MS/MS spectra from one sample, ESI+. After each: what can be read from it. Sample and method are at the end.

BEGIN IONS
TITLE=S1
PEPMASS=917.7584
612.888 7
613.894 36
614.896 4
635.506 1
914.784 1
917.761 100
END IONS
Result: Composition C58H102NaO6+; not identified further. Another ion of the same compound would help confirm this. Retention time: 10.5 min.

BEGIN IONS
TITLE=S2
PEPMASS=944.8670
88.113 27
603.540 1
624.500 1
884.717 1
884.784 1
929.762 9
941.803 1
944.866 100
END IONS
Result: Tentative composition C60H114NO6+. This scan alone may not settle the call. Retention time: 10.4 min.

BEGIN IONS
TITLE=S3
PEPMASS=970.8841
88.113 19
577.517 1 C37H69O4+
603.529 1
628.542 1
671.561 1
677.555 1
688.539 1
953.819 1
959.797 8
967.651 1
967.750 2
970.882 100 precursor
END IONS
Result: Tentative composition C62H116NO6+. Retention time: 10.5 min.

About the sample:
Method: QTOF positive mode
Run type: pooled QC
Data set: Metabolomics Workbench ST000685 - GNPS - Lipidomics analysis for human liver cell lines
